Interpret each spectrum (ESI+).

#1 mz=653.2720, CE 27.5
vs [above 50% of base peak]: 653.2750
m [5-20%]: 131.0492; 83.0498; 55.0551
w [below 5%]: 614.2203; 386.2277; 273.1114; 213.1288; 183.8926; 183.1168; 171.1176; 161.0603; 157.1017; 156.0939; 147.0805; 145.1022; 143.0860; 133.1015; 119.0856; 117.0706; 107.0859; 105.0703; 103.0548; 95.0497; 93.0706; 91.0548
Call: Low-mass fragments fit 171.1176 C13H15+, 157.1017 C12H13+, 143.0860 C11H11+, 133.1015 C10H13+, 119.0856 C9H11+, 117.0706 C9H9+, 107.0859 C8H11+, 105.0703 C8H9+, 103.0548 C8H7+, 95.0497 C6H7O+, 93.0706 C7H9+, 91.0548 C7H7+, 83.0498 C5H7O+.

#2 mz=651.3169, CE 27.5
vs [above 50% of base peak]: 83.0499 [C5H7O+]; 55.0552 [C4H7+]
s [20-50%]: 157.1014 [C12H13+]; 147.0806 [C10H11O+]
m [5-20%]: 633.3058 [C37H45O9+ loss of H2O]; 551.2638 [C32H39O8+ loss of C5H8O2]; 451.2066; 433.2012 [C27H29O5+]; 405.2061 [C26H29O4+]; 391.2279 [C26H31O3+]; 373.2167 [C26H29O2+]; 373.1780; 331.1702 [C23H23O2+]; 313.1587 [C23H21O+]; 231.1380 [C15H19O2+]; 217.1225 [C14H17O2+]; 199.1118 [C14H15O+]; 197.0962 [C14H13O+]; 183.1168 [C14H15+]; 175.0759 [C11H11O2+]; 173.0962 [C12H13O+]; 171.1171 [C13H15+]; 169.1015 [C13H13+]; 161.0969 [C11H13O+]; 159.1172 [C12H15+]; 159.0807 [C11H11O+]; 156.0936; 149.0963 [C10H13O+]; 145.0650 [C10H9O+]; 143.0858 [C11H11+]; 131.0857 [C10H11+]; 129.0702 [C10H9+]; 119.0860 [C9H11+]; 91.0549 [C7H7+]; 81.0342 [C5H5O+]; 55.0188 [C3H3O+]
Call: Ion formula probably C37H47O10+. Confidence 0.76.

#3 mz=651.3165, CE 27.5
vs [above 50% of base peak]: 83.0499 [C5H7O+]; 55.0552 [C4H7+]
s [20-50%]: 405.2063 [C26H29O4+]; 387.1951; 231.1378 [C15H19O2+]; 213.1274 [C15H17O+]; 185.1326 [C14H17+]; 171.1170 [C13H15+]; 161.0963 [C11H13O+]; 159.0807 [C11H11O+]; 157.1015 [C12H13+]; 147.0805 [C10H11O+]; 119.0857 [C9H11+]; 91.0548 [C7H7+]
m [5-20%]: 593.2715; 551.2654 [C32H39O8+ loss of C5H8O2]; 465.2292 [C28H33O6+ loss of C9H14O4]; 451.2117 [C27H31O6+]; 259.1313; 199.1123 [C14H15O+]; 185.0969 [C13H13O+]; 183.1173 [C14H15+]; 173.0964 [C12H13O+]; 169.1012 [C13H13+]; 156.0934 [C12H12+•]; 145.1014 [C11H13+]; 145.0652 [C10H9O+]; 143.0857 [C11H11+]; 133.1014 [C10H13+]; 131.0857 [C10H11+]; 129.0703 [C10H9+]; 117.0703 [C9H9+]; 115.0548 [C9H7+]; 105.0704 [C8H9+]; 93.0705 [C7H9+]; 55.0187 [C3H3O+]
Call: C37H47O10+; most likely C37H46O10 as [M+H]+. No structure assigned. Likely class: Prenol lipids. Confidence 0.84.

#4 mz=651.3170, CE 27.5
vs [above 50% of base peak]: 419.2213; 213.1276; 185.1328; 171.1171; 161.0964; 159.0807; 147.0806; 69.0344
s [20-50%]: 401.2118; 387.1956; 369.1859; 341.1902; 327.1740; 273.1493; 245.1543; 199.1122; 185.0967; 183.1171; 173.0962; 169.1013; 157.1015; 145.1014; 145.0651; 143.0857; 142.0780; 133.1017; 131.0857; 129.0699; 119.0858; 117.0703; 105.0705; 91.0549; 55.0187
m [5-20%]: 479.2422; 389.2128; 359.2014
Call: Low-mass fragments fit 171.1171 C13H15+, 169.1013 C13H13+, 157.1015 C12H13+, 145.1014 C11H13+, 143.0857 C11H11+, 133.1017 C10H13+, 131.0857 C10H11+, 129.0699 C10H9+, 119.0858 C9H11+, 117.0703 C9H9+, 105.0705 C8H9+, 91.0549 C7H7+.

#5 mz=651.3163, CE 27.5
vs [above 50% of base peak]: 405.2062 [C26H29O4+]; 387.1958 [C26H27O3+]; 171.1170 [C13H15+]; 147.0805 [C10H11O+]; 83.0499 [C5H7O+]; 55.0551 [C4H7+]
s [20-50%]: 465.2282 [C28H33O6+ loss of C9H14O4]; 259.1322; 241.1223 [C16H17O2+]; 231.1378 [C15H19O2+]; 213.1276 [C15H17O+]; 199.1119 [C14H15O+]; 185.1325 [C14H17+]; 185.0966 [C13H13O+]; 183.1170 [C14H15+]; 175.0757 [C11H11O2+]; 173.0964 [C12H13O+]; 161.0963 [C11H13O+]; 159.0807 [C11H11O+]; 157.1013 [C12H13+]; 145.0649 [C10H9O+]; 143.0858 [C11H11+]; 133.1013 [C10H13+]; 131.0857 [C10H11+]; 129.0701 [C10H9+]; 119.0858 [C9H11+]; 117.0703 [C9H9+]; 105.0704 [C8H9+]; 91.0550 [C7H7+]; 69.0343 [C4H5O+]
m [5-20%]: 377.2116 [C25H29O3+]; 369.1855 [C26H25O2+]; 171.0809 [C12H11O+]; 169.1015 [C13H13+]; 156.0934 [C12H12+•]; 145.1012 [C11H13+]
Call: C37H47O10+; most likely C37H46O10 as [M+H]+. No structure assigned. Likely class: Prenol lipids. Confidence 0.84.

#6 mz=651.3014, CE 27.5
vs [above 50% of base peak]: 171.1172 [C13H15+]; 131.0494 [C9H7O+]; 103.0548 [C8H7+]; 83.0499 [C5H7O+]; 55.0551 [C4H7+]
s [20-50%]: 455.2063 [C26H31O7+ loss of C7H16O6]; 437.1968; 419.1845; 391.1915; 339.1954 [C22H27O3+]; 259.1316; 231.1380 [C15H19O2+]; 213.1274 [C15H17O+]; 199.1116 [C14H15O+]; 185.1327 [C14H17+]; 183.1173 [C14H15+]; 169.1010 [C13H13+]; 161.0602 [C10H9O2+]; 157.1018 [C12H13+]; 147.0806 [C10H11O+]; 143.0859 [C11H11+]; 133.1014 [C10H13+]; 133.0648 [C9H9O+]; 131.0859 [C10H11+]; 119.0859 [C9H11+]; 109.1013 [C8H13+]; 107.0860 [C8H11+]; 105.0703 [C8H9+]; 100.0761; 95.0860 [C7H11+]; 95.0497 [C6H7O+]; 93.0706 [C7H9+]; 91.0547 [C7H7+]; 81.0706 [C6H9+]; 79.0549 [C6H7+]; 67.0552 [C5H7+]
Call: C33H47O13+; most likely C33H46O13 as [M+H]+. No structure assigned. Confidence 0.78.

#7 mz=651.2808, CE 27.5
vs [above 50% of base peak]: 651.2815 [C37H39N4O7+ precursor]
s [20-50%]: 591.2609 [C35H35N4O5+ loss of C2H4O2]
m [5-20%]: 619.2557 [C36H35N4O6+ loss of CH4O]; 253.1337 [C16H17N2O+]; 251.1178 [C16H15N2O+]; 225.1388 [C15H17N2+]; 224.0946 [C14H12N2O+•]; 223.1230 [C15H15N2+]
w [below 5%]: 576.2382; 517.2230 [C31H33O7+ loss of C6H6N4]; 484.1881 [C28H26N3O5+ loss of C9H13NO2]; 477.2308 [C30H29N4O2+ loss of C7H10O5]; 351.0991 [C19H15N2O5+]; 341.0780 [C17H13N2O6+]; 323.0679 [C17H11N2O5+]; 297.1243 [C17H17N2O3+]; 291.0777 [C17H11N2O3+]; 279.1122; 269.1297 [C16H17N2O2+]; 265.0609 [C15H9N2O3+]; 237.1025 [C15H13N2O+]; 225.1029 [C14H13N2O+]; 224.1300; 223.0875 [C14H11N2O+]; 212.1306 [C14H16N2+•]; 211.1234 [C14H15N2+]; 210.1143; 209.1073 [C14H13N2+]; 208.0983 [C11H14NO3+]; 195.0919 [C13H11N2+]; 95.0861 [C7H11+]; 93.0704 [C7H9+]; 91.0547 [C7H7+]; 81.0707 [C6H9+]; 79.0549 [C6H7+]; 67.0552 [C5H7+]
Call: Ion formula probably C37H39N4O7+. Confidence 0.62.

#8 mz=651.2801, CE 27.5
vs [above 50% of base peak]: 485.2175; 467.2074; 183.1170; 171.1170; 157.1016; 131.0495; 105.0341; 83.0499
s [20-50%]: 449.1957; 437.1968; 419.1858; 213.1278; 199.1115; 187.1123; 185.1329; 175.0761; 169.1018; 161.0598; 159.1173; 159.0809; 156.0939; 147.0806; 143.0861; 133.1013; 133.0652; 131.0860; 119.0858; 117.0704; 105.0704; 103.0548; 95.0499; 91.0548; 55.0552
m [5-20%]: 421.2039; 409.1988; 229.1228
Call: Candidate ion formulas, none certain: C36H43O11+, score 0.76. If right, neutral C36H42O11, [M+H]+. If C36H43O11+: main product ions: 485.2175 C27H33O8+, 467.2074 C27H31O7+, 449.1957 C27H29O6+, 437.1968 C26H29O6+, 419.1858 C26H27O5+, 229.1228 C15H17O2+, 213.1278 C15H17O+, 199.1115 C14H15O+, 187.1123 C13H15O+, 185.1329 C14H17+, 183.1170 C14H15+, 175.0761 C11H11O2+, 171.1170 C13H15+, 169.1018 C13H13+, 161.0598 C10H9O2+, 159.1173 C12H15+, 159.0809 C11H11O+, 157.1016 C12H13+, 147.0806 C10H11O+, 143.0861 C11H11+, 133.1013 C10H13+, 133.0652 C9H9O+, 131.0860 C10H11+, 131.0495 C9H7O+, 119.0858 C9H11+, 117.0704 C9H9+, 105.0704 C8H9+, 105.0341 C7H5O+, 103.0548 C8H7+, 95.0499 C6H7O+, 91.0548 C7H7+, 83.0499 C5H7O+, 55.0552 C4H7+.

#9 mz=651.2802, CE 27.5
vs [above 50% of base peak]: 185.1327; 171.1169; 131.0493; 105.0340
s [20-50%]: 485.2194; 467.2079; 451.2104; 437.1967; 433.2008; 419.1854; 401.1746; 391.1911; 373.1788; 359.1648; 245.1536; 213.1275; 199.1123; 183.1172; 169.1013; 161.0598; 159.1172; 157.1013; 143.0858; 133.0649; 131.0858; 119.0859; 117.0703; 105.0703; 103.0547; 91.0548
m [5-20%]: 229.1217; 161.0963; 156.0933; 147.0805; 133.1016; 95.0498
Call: Candidate ion formulas, none certain: C36H43O11+, score 0.77. If right, neutral C36H42O11, [M+H]+. If C36H43O11+: assigned ions: 485.2194 C27H33O8+, 467.2079 C27H31O7+, 437.1967 C26H29O6+, 433.2008 C27H29O5+, 419.1854 C26H27O5+, 401.1746 C26H25O4+, 391.1911 C25H27O4+, 359.1648 C24H23O3+, 245.1536 C16H21O2+, 213.1275 C15H17O+, 199.1123 C14H15O+, 185.1327 C14H17+, 183.1172 C14H15+, 171.1169 C13H15+, 169.1013 C13H13+, 161.0963 C11H13O+, 161.0598 C10H9O2+, 159.1172 C12H15+, 157.1013 C12H13+, 147.0805 C10H11O+, 143.0858 C11H11+, 133.1016 C10H13+, 133.0649 C9H9O+, 131.0858 C10H11+, 131.0493 C9H7O+, 119.0859 C9H11+, 117.0703 C9H9+, 105.0703 C8H9+, 105.0340 C7H5O+, 103.0547 C8H7+, 95.0498 C6H7O+, 91.0548 C7H7+.

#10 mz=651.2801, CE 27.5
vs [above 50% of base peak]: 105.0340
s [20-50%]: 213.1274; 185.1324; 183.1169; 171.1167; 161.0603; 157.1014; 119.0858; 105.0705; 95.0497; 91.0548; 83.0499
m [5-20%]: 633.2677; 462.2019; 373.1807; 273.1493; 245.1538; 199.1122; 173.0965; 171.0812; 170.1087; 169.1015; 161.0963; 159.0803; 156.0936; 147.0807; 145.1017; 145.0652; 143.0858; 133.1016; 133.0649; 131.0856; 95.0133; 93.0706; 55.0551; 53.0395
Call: Candidate ion formulas, none certain: C36H43O11+, score 0.84. If right, neutral C36H42O11, [M+H]+. If C36H43O11+: main product ions: 373.1807 C25H25O3+, 273.1493 C17H21O3+, 245.1538 C16H21O2+, 213.1274 C15H17O+, 199.1122 C14H15O+, 185.1324 C14H17+, 183.1169 C14H15+, 173.0965 C12H13O+, 171.1167 C13H15+, 171.0812 C12H11O+, 169.1015 C13H13+, 161.0963 C11H13O+, 161.0603 C10H9O2+, 159.0803 C11H11O+, 157.1014 C12H13+, 147.0807 C10H11O+, 145.1017 C11H13+, 145.0652 C10H9O+, 143.0858 C11H11+, 133.1016 C10H13+, 133.0649 C9H9O+, 131.0856 C10H11+, 119.0858 C9H11+, 105.0705 C8H9+, 105.0340 C7H5O+, 95.0497 C6H7O+, 95.0133 C5H3O2+, 93.0706 C7H9+, 91.0548 C7H7+, 83.0499 C5H7O+, 55.0551 C4H7+, 53.0395 C4H5+.

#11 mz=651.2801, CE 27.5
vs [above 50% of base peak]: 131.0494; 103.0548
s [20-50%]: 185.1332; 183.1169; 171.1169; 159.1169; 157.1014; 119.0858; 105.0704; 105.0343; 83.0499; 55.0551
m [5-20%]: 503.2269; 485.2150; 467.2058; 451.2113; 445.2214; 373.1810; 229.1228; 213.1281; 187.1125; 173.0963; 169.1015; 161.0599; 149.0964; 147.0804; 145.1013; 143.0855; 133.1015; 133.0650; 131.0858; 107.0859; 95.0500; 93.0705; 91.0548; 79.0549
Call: Candidate ion formulas, none certain: C36H43O11+, score 0.72. If right, neutral C36H42O11, [M+H]+. If C36H43O11+: fragments: 451.2113 C27H31O6+, 373.1810 C25H25O3+, 229.1228 C15H17O2+, 213.1281 C15H17O+, 187.1125 C13H15O+, 185.1332 C14H17+, 183.1169 C14H15+, 173.0963 C12H13O+, 171.1169 C13H15+, 169.1015 C13H13+, 161.0599 C10H9O2+, 159.1169 C12H15+, 157.1014 C12H13+, 149.0964 C10H13O+, 147.0804 C10H11O+, 145.1013 C11H13+, 143.0855 C11H11+, 133.1015 C10H13+, 133.0650 C9H9O+, 131.0858 C10H11+, 131.0494 C9H7O+, 119.0858 C9H11+, 107.0859 C8H11+, 105.0704 C8H9+, 105.0343 C7H5O+, 103.0548 C8H7+, 95.0500 C6H7O+, 93.0705 C7H9+, 91.0548 C7H7+, 83.0499 C5H7O+, 79.0549 C6H7+, 55.0551 C4H7+.

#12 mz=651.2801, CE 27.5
vs [above 50% of base peak]: 163.0755 [C10H11O2+]; 147.0806 [C10H11O+]; 105.0340 [C7H5O+]
s [20-50%]: 573.2484 [C34H37O8+ loss of C2H6O3]; 451.2118 [C27H31O6+]; 433.2012 [C27H29O5+]; 405.2064 [C26H29O4+]; 373.1798 [C25H25O3+]; 199.1119 [C14H15O+]; 185.0963 [C13H13O+]; 183.1170 [C14H15+]; 175.0757 [C11H11O2+]; 173.0965 [C12H13O+]; 171.1171 [C13H15+]; 161.0962 [C11H13O+]; 159.0806 [C11H11O+]; 157.1014 [C12H13+]; 145.0652 [C10H9O+]; 143.0855 [C11H11+]; 131.0494 [C9H7O+]; 129.0701 [C10H9+]; 119.0860 [C9H11+]; 117.0704 [C9H9+]; 105.0704 [C8H9+]; 95.0497 [C6H7O+]; 91.0548 [C7H7+]
m [5-20%]: 327.1742 [C24H23O+]; 259.1324; 227.1068 [C15H15O2+]; 171.0811 [C12H11O+]; 169.1015 [C13H13+]; 159.1168 [C12H15+]; 145.1014 [C11H13+]; 131.0858 [C10H11+]; 115.0546 [C9H7+]; 55.0187 [C3H3O+]
Call: Ion formula probably C36H43O11+. Confidence 0.84.

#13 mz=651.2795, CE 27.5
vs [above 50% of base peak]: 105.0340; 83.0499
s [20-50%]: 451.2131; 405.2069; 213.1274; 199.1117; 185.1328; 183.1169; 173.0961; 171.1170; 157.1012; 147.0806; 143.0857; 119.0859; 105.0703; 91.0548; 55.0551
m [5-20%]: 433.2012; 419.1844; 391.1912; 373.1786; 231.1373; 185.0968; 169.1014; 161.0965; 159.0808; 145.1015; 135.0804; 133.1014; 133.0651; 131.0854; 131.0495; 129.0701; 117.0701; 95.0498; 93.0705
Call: Candidate ion formulas, none certain: C36H43O11+, score 0.53. If right, neutral C36H42O11, [M+H]+. If C36H43O11+: peaks explained: 451.2131 C27H31O6+, 433.2012 C27H29O5+, 405.2069 C26H29O4+, 391.1912 C25H27O4+, 213.1274 C15H17O+, 199.1117 C14H15O+, 185.1328 C14H17+, 185.0968 C13H13O+, 183.1169 C14H15+, 173.0961 C12H13O+, 171.1170 C13H15+, 169.1014 C13H13+, 161.0965 C11H13O+, 159.0808 C11H11O+, 157.1012 C12H13+, 147.0806 C10H11O+, 145.1015 C11H13+, 143.0857 C11H11+, 135.0804 C9H11O+, 133.1014 C10H13+, 133.0651 C9H9O+, 131.0854 C10H11+, 131.0495 C9H7O+, 129.0701 C10H9+, 119.0859 C9H11+, 117.0701 C9H9+, 105.0703 C8H9+, 105.0340 C7H5O+, 95.0498 C6H7O+, 93.0705 C7H9+, 91.0548 C7H7+, 83.0499 C5H7O+, 55.0551 C4H7+.

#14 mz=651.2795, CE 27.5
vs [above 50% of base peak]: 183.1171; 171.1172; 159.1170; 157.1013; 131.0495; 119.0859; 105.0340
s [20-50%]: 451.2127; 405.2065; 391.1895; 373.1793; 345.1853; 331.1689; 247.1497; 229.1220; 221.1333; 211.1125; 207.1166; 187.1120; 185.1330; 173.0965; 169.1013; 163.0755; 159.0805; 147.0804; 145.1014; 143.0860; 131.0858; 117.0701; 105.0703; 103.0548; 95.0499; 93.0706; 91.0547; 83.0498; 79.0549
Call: Low-mass fragments fit 171.1172 C13H15+, 169.1013 C13H13+, 159.1170 C12H15+, 159.0805 C11H11O+, 157.1013 C12H13+, 147.0804 C10H11O+, 145.1014 C11H13+, 143.0860 C11H11+, 131.0858 C10H11+, 119.0859 C9H11+, 117.0701 C9H9+, 105.0703 C8H9+, 103.0548 C8H7+, 95.0499 C6H7O+, 93.0706 C7H9+, 91.0547 C7H7+, 83.0498 C5H7O+, 79.0549 C6H7+.

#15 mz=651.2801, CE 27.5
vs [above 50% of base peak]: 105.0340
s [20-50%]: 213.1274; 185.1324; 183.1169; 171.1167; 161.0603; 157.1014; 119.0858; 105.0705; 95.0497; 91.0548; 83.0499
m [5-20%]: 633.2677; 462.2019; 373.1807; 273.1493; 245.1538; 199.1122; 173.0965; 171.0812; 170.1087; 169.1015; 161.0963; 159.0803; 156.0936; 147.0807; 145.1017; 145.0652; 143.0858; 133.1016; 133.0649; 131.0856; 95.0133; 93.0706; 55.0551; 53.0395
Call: Candidate ion formulas, none certain: C36H43O11+, score 0.84. If right, neutral C36H42O11, [M+H]+. If C36H43O11+: main product ions: 373.1807 C25H25O3+, 273.1493 C17H21O3+, 245.1538 C16H21O2+, 213.1274 C15H17O+, 199.1122 C14H15O+, 185.1324 C14H17+, 183.1169 C14H15+, 173.0965 C12H13O+, 171.1167 C13H15+, 171.0812 C12H11O+, 169.1015 C13H13+, 161.0963 C11H13O+, 161.0603 C10H9O2+, 159.0803 C11H11O+, 157.1014 C12H13+, 147.0807 C10H11O+, 145.1017 C11H13+, 145.0652 C10H9O+, 143.0858 C11H11+, 133.1016 C10H13+, 133.0649 C9H9O+, 131.0856 C10H11+, 119.0858 C9H11+, 105.0705 C8H9+, 105.0340 C7H5O+, 95.0497 C6H7O+, 95.0133 C5H3O2+, 93.0706 C7H9+, 91.0548 C7H7+, 83.0499 C5H7O+, 55.0551 C4H7+, 53.0395 C4H5+.

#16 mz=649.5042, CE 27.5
vs [above 50% of base peak]: 355.2843 [C21H39O4+]; 351.2531 [C21H35O4+]; 95.0861 [C7H11+]; 93.0705 [C7H9+]; 91.0548 [C7H7+]; 81.0706 [C6H9+]; 79.0549 [C6H7+]; 69.0707 [C5H9+]; 67.0551 [C5H7+]
s [20-50%]: 631.4935 [C39H67O6+ loss of H2O]; 337.2729; 333.2422 [C21H33O3+]; 259.2059 [C18H27O+]; 135.1170 [C10H15+]; 133.1013 [C10H13+]; 131.0857 [C10H11+]; 121.1015 [C9H13+]; 119.0859 [C9H11+]; 109.1016 [C8H13+]; 107.0860 [C8H11+]; 105.0704 [C8H9+]; 97.1017 [C7H13+]; 83.0862 [C6H11+]; 55.0551 [C4H7+]
m [5-20%]: 613.4812; 277.2169 [C18H29O2+]; 161.1330 [C12H17+]; 159.1165 [C12H15+]; 149.1328 [C11H17+]; 147.1167 [C11H15+]; 145.1013 [C11H13+]; 123.1171 [C9H15+]; 117.0701 [C9H9+]; 97.0652 [C6H9O+]; 71.0500 [C4H7O+]; 57.0344 [C3H5O+]
Call: Ion formula probably C39H69O7+. Confidence 0.50.

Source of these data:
Study organism: Melia azedarach
Instrument: Q Exactive
Title: Reference metabolome of Melia azedarach, several tissues, redundant spectra removed
